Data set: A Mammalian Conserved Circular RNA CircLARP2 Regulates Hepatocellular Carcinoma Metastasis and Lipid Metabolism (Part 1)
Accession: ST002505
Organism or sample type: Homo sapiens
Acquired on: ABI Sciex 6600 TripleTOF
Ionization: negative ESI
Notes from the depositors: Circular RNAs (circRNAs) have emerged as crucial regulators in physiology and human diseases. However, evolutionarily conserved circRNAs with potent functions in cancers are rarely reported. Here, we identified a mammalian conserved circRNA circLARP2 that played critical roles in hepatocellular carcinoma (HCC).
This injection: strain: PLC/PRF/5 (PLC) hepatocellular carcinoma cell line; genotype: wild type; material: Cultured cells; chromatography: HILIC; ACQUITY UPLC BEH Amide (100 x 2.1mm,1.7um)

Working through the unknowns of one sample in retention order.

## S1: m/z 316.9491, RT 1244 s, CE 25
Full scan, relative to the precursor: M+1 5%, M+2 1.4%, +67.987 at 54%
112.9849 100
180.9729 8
Likely salt cluster ion: C5HO6F6Na2-.

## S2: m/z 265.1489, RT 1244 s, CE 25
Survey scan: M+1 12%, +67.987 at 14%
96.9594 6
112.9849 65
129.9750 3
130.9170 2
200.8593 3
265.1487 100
Reads as inorganic or metal-containing ion.

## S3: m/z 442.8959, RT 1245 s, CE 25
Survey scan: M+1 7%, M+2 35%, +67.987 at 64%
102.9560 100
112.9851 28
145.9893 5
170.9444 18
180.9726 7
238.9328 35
Reads as inorganic or metal-containing ion.

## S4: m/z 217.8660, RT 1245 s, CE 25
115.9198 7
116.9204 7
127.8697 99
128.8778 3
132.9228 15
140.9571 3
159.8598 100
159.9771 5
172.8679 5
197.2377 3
Reads as inorganic or metal-containing ion.

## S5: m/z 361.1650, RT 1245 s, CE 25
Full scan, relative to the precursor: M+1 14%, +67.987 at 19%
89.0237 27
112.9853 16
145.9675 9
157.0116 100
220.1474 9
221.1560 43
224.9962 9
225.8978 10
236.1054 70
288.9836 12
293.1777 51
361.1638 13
C18H26NaO6-; most likely C17H26O4 as [M-H+HCOONa]-. No structure assigned. This ion alone may not settle the call.
Peak assignments: m/z 361.1638 C18H26NaO6- precursor; m/z 293.1777 C17H25O4-; m/z 236.1054 C13H16O4-•; m/z 221.1560 C14H21O2-; m/z 157.0116 C4H6NaO5-; m/z 112.9853 C2H2NaO4-

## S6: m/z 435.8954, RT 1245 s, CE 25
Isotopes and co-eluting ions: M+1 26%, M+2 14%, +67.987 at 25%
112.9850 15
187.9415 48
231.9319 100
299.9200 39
Reads as inorganic or metal-containing ion.

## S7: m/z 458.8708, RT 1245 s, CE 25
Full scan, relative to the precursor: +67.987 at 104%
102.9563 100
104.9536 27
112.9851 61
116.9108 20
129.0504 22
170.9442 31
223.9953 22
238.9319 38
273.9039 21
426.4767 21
Reads as inorganic or metal-containing ion.

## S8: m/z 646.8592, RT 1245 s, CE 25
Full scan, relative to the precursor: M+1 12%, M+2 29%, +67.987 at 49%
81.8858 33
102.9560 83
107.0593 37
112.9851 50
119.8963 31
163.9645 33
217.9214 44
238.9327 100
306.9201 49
Reads as inorganic or metal-containing ion.

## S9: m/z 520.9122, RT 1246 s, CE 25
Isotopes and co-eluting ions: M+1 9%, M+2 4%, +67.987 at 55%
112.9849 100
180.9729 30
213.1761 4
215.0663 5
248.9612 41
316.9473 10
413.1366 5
Reads as inorganic or metal-containing ion.

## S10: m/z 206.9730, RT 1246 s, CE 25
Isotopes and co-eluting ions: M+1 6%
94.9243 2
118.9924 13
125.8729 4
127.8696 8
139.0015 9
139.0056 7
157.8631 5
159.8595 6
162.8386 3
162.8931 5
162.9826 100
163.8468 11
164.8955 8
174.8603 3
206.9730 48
Reads as inorganic or metal-containing ion.

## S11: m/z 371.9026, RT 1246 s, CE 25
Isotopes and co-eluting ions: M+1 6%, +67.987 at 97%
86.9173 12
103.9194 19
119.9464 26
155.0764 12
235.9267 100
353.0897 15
Reads as inorganic or metal-containing ion. This scan alone may not settle the call.

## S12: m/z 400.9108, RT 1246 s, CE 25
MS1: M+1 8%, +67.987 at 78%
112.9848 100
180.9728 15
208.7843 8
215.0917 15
Reads as inorganic or metal-containing ion.

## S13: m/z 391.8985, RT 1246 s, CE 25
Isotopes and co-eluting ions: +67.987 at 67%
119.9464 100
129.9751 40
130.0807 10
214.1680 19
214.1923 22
Reads as inorganic or metal-containing ion.

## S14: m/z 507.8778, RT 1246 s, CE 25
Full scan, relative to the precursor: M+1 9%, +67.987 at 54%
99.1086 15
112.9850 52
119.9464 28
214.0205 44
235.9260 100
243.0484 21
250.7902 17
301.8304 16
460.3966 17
Reads as inorganic or metal-containing ion.

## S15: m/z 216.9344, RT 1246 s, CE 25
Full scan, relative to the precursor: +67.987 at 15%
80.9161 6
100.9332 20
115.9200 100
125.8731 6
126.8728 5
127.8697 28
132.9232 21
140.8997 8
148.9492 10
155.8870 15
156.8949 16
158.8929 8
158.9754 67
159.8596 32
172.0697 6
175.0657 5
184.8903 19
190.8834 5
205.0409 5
Reads as inorganic or metal-containing ion.

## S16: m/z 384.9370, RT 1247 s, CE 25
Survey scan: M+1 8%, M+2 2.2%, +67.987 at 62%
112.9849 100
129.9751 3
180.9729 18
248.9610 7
Likely salt cluster ion: C6O6F9Na2-.

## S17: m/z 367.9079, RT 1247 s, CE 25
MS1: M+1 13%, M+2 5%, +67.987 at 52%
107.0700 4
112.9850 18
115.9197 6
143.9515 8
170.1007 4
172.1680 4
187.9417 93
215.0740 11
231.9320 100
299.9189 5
Reads as inorganic or metal-containing ion.

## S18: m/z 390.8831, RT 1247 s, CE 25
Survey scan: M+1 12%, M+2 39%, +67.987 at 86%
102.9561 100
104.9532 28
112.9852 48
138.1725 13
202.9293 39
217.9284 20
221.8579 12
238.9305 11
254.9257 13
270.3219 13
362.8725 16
Reads as inorganic or metal-containing ion.

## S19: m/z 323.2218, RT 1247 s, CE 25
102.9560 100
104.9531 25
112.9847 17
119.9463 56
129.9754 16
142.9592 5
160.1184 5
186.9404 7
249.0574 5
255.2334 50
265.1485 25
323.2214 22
Ion formula probably C17H32NaO4-. This ion alone may not settle the call. Some main peaks are unassigned, so the spectrum may be mixed. The spectrum may be mixed.

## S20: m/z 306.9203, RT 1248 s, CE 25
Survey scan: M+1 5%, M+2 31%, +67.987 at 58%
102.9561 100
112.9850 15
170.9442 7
Reads as inorganic or metal-containing ion.

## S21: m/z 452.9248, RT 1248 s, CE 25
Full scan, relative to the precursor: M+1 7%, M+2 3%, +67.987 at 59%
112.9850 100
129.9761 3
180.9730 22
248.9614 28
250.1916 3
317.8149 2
Reads as inorganic or metal-containing ion.

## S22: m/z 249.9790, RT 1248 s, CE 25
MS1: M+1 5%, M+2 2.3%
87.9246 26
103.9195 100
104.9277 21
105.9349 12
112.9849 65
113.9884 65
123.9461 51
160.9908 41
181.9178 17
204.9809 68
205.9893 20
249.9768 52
Reads as inorganic or metal-containing ion.
